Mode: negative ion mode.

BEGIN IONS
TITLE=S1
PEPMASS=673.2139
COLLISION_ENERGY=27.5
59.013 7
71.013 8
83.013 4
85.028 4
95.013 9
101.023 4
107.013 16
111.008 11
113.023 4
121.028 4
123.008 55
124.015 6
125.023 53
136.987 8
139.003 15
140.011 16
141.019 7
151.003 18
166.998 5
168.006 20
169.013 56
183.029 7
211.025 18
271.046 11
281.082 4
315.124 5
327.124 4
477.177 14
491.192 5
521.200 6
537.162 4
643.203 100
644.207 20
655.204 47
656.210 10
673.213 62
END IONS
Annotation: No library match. No confident formula. Precursor loses H2O to 655.204, CH2O to 643.203.

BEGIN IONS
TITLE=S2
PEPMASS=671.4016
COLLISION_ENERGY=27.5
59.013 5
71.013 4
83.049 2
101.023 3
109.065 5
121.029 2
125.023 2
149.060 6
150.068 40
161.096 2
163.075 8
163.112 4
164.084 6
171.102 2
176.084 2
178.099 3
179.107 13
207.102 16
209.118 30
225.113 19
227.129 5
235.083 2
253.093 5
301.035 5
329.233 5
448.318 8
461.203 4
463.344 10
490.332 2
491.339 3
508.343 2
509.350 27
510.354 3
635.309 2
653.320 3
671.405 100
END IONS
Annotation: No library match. No confident formula. Precursor loses C6H10O5 to 509.350. By mass alone: 171.102 C9H15O3-.

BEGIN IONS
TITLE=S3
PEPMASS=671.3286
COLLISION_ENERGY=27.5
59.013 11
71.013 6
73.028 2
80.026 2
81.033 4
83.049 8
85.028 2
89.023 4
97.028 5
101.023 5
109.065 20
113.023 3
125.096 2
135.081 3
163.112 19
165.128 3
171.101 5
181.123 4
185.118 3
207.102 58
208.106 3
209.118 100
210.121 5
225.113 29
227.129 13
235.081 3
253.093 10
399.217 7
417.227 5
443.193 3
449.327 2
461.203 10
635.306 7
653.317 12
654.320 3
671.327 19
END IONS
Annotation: Ion C33H51O14-, likely [M-H]- of C33H52O14; structure open. Confidence 0.81.
Peak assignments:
- 163.112 = C11H15O-
- 181.123 = C11H17O2-
- 207.102 = C12H15O3-
- 209.118 = C12H17O3-
- 225.113 = C12H17O4-
- 227.129 = C12H19O4-
- 253.093 = C9H17O8-
- 399.217 = C24H31O5-
- 417.227 = C24H33O6-
- 461.203 = C21H33O11-
- 653.317 = C33H49O13- (H2O lost)
- 671.327 = C33H51O14- (precursor)

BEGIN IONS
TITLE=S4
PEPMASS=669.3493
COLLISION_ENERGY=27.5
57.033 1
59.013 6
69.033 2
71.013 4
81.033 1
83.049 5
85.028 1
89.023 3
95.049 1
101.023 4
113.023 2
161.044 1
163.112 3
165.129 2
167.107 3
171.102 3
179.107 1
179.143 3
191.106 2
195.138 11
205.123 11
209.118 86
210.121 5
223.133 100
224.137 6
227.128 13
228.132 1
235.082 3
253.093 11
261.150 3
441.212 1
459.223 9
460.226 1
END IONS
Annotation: Ion formula probably C34H53O13-. Confidence 0.56.
Peak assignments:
- 195.138 = C12H19O2-
- 205.123 = C13H17O2-
- 209.118 = C12H17O3-
- 223.133 = C13H19O3-
- 227.128 = C12H19O4-
- 253.093 = C9H17O8-
- 459.223 = C22H35O10-

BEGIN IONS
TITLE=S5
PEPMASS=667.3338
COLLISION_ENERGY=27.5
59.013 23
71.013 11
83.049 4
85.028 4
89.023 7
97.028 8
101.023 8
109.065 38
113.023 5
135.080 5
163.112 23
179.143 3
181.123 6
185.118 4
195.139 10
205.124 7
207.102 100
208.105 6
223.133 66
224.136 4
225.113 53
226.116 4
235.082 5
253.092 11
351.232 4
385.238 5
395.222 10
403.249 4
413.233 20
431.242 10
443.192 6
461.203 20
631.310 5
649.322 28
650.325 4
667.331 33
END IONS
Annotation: Ion C34H51O13-, likely [M-H]- of C34H52O13; structure open. Confidence 0.85.
Peak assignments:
- 181.123 = C11H17O2-
- 185.118 = C10H17O3-
- 195.139 = C12H19O2-
- 205.124 = C13H17O2-
- 207.102 = C12H15O3-
- 223.133 = C13H19O3-
- 225.113 = C12H17O4-
- 235.082 = C9H15O7-
- 253.092 = C9H17O8-
- 385.238 = C24H33O4-
- 395.222 = C25H31O4-
- 403.249 = C24H35O5-
- 413.233 = C25H33O5-
- 443.192 = C21H31O10-
- 461.203 = C21H33O11-
- 649.322 = C34H49O12- (H2O lost)
- 667.331 = C34H51O13- (precursor)

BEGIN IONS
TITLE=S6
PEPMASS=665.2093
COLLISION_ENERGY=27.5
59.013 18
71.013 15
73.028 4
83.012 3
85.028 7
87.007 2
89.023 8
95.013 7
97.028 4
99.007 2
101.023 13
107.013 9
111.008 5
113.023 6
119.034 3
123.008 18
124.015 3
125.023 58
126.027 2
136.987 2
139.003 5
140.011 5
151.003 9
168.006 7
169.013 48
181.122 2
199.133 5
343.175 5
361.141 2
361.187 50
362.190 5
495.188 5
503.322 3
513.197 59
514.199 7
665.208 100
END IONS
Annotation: Ion C31H37O16-, likely [M-H]- of C31H38O16; structure open.

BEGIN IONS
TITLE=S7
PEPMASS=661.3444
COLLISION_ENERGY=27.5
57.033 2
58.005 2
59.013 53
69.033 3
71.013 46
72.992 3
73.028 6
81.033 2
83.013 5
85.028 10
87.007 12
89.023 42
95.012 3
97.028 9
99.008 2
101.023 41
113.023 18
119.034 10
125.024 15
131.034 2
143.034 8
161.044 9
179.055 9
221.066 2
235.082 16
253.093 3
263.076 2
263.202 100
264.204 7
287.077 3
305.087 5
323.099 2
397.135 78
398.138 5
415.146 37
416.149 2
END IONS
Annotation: Ion formula C32H53O14-; adduct and structure open.

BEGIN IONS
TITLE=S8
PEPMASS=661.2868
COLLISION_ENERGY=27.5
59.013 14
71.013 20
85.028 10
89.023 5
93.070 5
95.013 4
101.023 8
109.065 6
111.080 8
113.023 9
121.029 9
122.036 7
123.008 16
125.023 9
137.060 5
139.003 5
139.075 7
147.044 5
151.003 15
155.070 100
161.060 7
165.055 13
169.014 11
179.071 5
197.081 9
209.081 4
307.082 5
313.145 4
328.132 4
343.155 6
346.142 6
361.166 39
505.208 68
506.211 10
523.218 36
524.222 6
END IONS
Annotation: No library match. Candidate ion formulas, none certain: C27H45N6O11S-, score 0.09. By mass alone: 122.036 C5H4N3O-.

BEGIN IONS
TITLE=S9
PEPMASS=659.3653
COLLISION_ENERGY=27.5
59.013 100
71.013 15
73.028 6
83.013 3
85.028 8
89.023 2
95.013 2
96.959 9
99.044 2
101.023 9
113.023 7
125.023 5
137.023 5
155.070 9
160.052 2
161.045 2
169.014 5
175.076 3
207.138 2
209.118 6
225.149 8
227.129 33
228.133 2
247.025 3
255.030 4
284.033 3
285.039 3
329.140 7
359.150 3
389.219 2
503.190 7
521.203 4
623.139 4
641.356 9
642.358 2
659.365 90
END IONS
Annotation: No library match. Candidate ion formulas, none certain: C34H51N4O9-, score 0.12.

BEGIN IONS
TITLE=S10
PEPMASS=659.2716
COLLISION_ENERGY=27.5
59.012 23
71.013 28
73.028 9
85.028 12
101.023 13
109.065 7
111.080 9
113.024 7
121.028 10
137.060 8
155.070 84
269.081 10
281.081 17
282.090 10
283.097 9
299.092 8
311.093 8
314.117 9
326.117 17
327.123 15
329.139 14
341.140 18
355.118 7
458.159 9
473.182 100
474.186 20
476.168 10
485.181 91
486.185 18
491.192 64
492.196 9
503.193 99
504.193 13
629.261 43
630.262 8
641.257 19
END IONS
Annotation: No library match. Candidate ion formulas, none certain: C35H39N4O9-, score 0.34. Precursor loses CH2O to 629.261.

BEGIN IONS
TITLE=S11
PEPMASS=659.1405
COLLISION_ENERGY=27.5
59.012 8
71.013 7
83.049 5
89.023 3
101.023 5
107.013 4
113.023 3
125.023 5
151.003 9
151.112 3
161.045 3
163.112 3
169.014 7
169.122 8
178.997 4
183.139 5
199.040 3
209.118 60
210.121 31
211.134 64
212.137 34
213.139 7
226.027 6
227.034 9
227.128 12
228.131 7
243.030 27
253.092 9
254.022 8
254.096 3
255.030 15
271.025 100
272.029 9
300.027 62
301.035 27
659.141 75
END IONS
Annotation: Ion formula probably C34H27O14-.

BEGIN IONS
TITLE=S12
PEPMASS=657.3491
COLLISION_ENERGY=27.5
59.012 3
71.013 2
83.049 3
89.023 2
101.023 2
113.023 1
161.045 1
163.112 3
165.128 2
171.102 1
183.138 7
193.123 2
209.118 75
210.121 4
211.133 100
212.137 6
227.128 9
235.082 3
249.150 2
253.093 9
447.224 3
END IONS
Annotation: Ion C33H53O13-, likely [M-H]- of C33H54O13; structure open. Confidence 0.73.
Peak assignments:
- 183.138 = C11H19O2-
- 209.118 = C12H17O3-
- 211.133 = C12H19O3-
- 227.128 = C12H19O4-
- 253.093 = C9H17O8-

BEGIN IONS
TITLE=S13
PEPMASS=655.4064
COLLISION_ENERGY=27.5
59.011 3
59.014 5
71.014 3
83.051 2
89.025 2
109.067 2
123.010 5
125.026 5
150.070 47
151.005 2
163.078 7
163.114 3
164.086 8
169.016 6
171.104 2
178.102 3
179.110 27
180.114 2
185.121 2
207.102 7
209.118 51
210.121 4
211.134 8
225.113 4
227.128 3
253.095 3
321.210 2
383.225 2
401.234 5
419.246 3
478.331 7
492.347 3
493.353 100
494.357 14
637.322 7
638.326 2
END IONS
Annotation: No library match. No confident formula. Precursor loses C6H10O5 to 493.353. By mass alone: 59.014 C2H3O2-.

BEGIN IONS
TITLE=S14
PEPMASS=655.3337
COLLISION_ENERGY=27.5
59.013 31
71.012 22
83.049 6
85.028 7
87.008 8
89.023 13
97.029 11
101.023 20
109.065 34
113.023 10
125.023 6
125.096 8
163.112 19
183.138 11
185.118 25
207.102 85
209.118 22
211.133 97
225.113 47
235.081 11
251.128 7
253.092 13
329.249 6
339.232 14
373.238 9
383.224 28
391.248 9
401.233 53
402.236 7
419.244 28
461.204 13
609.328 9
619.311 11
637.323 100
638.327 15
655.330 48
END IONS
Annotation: Ion formula probably C33H51O13-. Confidence 0.81.
Peak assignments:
- 163.112 = C11H15O-
- 183.138 = C11H19O2-
- 185.118 = C10H17O3-
- 207.102 = C12H15O3-
- 209.118 = C12H17O3-
- 211.133 = C12H19O3-
- 225.113 = C12H17O4-
- 253.092 = C9H17O8-
- 329.249 = C22H33O2-
- 339.232 = C23H31O2-
- 373.238 = C23H33O4-
- 383.224 = C24H31O4-
- 401.233 = C24H33O5-
- 419.244 = C24H35O6-
- 461.204 = C21H33O11-
- 609.328 = C32H49O11- (CH2O2 lost)
- 637.323 = C33H49O12- (H2O lost)
- 655.330 = C33H51O13- (precursor)

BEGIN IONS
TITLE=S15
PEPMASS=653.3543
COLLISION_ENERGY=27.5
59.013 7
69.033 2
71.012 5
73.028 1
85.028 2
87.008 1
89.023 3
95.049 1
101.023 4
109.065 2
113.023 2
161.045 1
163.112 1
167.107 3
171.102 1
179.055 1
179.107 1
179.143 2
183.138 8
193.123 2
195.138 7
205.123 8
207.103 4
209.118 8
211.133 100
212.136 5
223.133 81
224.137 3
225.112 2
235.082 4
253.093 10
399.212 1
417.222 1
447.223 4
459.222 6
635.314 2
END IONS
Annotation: Ion C34H53O12-, likely [M-H]- of C34H54O12; structure open. Confidence 0.75.
Peak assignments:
- 205.123 = C13H17O2-
- 209.118 = C12H17O3-
- 211.133 = C12H19O3-
- 223.133 = C13H19O3-
- 253.093 = C9H17O8-

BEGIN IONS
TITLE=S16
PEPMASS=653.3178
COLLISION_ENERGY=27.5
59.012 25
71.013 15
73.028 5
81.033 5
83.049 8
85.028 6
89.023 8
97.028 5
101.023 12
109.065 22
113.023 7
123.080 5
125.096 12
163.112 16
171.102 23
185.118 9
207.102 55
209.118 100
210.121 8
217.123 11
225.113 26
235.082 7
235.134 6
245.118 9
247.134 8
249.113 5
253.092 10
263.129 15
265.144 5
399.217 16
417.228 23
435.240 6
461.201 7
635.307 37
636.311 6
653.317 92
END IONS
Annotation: Ion C33H49O13-, likely [M-H]- of C33H50O13; structure open. Confidence 0.78.
Peak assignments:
- 171.102 = C9H15O3-
- 185.118 = C10H17O3-
- 207.102 = C12H15O3-
- 209.118 = C12H17O3-
- 217.123 = C14H17O2-
- 225.113 = C12H17O4-
- 235.082 = C9H15O7-
- 235.134 = C14H19O3-
- 245.118 = C15H17O3-
- 247.134 = C15H19O3-
- 249.113 = C14H17O4-
- 253.092 = C9H17O8-
- 263.129 = C15H19O4-
- 265.144 = C15H21O4-
- 399.217 = C24H31O5-
- 417.228 = C24H33O6-
- 435.240 = C24H35O7-
- 635.307 = C33H47O12- (H2O lost)
- 653.317 = C33H49O13- (precursor)

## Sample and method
Source given for the study: Triadica sebifera
Instrument: Q Exactive
Project: Reference metabolome of Triadica sebifera, several tissues, redundant spectra removed
